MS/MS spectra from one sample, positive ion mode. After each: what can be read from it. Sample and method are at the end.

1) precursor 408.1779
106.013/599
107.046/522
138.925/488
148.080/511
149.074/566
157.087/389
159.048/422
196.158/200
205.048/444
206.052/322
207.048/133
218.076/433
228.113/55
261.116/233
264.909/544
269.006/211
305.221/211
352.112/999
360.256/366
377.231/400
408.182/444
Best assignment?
Best ion formula, uncertain: C24H26NO5+. This scan alone may not settle the call. Some main peaks are unassigned, so the spectrum may be mixed. Eluted at 5.5 min.

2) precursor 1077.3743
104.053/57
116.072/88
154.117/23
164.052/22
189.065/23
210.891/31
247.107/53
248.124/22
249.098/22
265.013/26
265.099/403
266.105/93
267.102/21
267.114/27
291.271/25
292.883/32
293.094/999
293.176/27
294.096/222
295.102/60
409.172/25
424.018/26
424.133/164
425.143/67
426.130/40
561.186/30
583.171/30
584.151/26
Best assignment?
Best ion formula, uncertain: C54H61N8O12S2+. This ion alone may not settle the call. Eluted at 4.6 min.

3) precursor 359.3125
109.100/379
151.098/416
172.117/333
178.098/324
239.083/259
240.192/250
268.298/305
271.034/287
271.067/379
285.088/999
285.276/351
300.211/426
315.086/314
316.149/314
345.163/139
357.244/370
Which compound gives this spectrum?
Best ion formula, uncertain: C21H43O4+. This scan alone may not settle the call. Some main peaks are unassigned, so the spectrum may be mixed. Eluted at 7.6 min.

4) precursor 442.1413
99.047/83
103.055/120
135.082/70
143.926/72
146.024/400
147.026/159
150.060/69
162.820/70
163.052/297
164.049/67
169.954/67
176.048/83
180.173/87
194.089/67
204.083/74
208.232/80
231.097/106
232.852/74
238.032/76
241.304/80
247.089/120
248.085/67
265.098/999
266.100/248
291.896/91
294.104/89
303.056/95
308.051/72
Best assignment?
Assigned ions: 265.098 C16H13N2O2+, 163.052 C8H7N2O2+, 103.055 C8H7+. [M+H]+ of C22H23N3O5S, probably CSCCC(NC(=O)C(Cc1ccccc1)n1c(O)nc2ccccc2c1=O)C(=O)O. Class: Carboxylic acids and derivatives. Eluted at 4.6 min.
Possible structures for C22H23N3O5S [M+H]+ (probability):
CSCCC(NC(=O)C(Cc1ccccc1)n1c(O)nc2ccccc2c1=O)C(=O)O: 0.72
none of these: 0.28

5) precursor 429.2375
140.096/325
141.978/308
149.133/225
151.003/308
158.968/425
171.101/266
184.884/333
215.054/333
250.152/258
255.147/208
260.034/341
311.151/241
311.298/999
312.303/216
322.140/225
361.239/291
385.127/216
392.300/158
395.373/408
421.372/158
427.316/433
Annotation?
Best ion formula, uncertain: C24H38KO4+. This ion alone may not settle the call. Some main peaks are unassigned, so the spectrum may be mixed. Eluted at 8.1 min.

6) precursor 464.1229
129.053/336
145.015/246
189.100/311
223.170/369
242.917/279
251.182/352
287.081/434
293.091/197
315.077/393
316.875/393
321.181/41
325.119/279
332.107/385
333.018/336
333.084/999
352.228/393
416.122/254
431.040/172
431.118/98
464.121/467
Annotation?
[M+Na]+ of C22H23N3O5S; best candidate, uncertain: CSCCC(NC(=O)C(Cc1ccccc1)n1c(O)nc2ccccc2c1=O)C(=O)O. This ion alone may not settle the call. Eluted at 4.6 min.

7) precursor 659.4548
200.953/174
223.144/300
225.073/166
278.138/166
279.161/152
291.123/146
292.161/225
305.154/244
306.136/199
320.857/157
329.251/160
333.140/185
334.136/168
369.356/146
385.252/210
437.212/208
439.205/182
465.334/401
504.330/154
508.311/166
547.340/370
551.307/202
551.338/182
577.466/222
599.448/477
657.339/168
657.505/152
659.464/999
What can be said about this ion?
Best ion formula, uncertain: C36H64N2NaO7+. The call may need more than this one scan. Eluted at 8.2 min.

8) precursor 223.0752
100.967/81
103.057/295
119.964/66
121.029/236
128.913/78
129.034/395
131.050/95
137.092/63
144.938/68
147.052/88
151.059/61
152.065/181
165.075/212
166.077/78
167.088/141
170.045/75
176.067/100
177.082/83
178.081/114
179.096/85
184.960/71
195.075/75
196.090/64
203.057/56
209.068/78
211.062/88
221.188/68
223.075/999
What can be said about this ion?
Main product ions: 167.088 C13H11+, 129.034 C9H5O+, 121.029 C7H5O2+. [M+H]+ of C15H10O2; a weak lead is Flavone, O=c1cc(-c2ccccc2)oc2ccccc12 or something close to it. Eluted at 5.1 min.

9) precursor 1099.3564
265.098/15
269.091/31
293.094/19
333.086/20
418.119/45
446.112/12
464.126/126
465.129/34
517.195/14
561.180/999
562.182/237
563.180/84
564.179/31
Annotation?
Composition C54H60N8NaO12S2+; not identified further. This ion alone may not settle the call. Some main peaks are unassigned, so the spectrum may be mixed. Eluted at 4.6 min.

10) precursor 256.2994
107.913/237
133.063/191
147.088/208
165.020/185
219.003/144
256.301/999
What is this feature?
Best ion formula, uncertain: C17H38N+. Eluted at 5.5 min.

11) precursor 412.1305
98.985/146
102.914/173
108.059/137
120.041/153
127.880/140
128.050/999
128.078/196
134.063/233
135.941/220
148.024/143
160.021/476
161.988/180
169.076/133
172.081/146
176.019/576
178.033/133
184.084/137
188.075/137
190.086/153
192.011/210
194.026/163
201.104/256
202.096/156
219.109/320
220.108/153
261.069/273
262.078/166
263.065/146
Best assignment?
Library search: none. Formula candidates: C21H22N3O4S+ (83% of fragment height). Eluted at 4.9 min.

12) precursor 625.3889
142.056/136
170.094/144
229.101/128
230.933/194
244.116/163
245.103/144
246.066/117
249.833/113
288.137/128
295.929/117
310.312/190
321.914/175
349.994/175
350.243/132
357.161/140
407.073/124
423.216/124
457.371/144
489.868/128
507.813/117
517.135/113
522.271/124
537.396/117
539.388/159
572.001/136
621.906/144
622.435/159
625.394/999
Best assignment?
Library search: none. No confident formula. Mass differences fit C3H2O3 to 539.388. Eluted at 6.0 min.

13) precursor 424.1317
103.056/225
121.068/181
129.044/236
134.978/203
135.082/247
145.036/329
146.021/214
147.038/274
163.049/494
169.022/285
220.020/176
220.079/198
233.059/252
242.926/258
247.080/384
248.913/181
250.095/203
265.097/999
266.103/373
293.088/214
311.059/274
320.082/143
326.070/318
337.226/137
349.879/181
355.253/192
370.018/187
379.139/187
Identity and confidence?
Best ion formula, uncertain: C22H22N3O4S+. This ion alone may not settle the call. Eluted at 4.6 min.

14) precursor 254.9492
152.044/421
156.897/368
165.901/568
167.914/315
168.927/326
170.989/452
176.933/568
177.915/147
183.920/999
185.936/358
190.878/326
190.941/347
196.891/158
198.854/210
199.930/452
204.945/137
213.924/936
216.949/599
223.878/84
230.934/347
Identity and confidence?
Best ion formula, uncertain: C7H6Cl3N2O2+. Some main peaks are unassigned, so the spectrum may be mixed. Eluted at 9.8 min.

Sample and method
Instrument: maXis
Method: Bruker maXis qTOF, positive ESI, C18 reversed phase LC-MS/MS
Material: natural product library compound MLS000728624
Run type: standard
Project: NIH Natural Products Library
Accession: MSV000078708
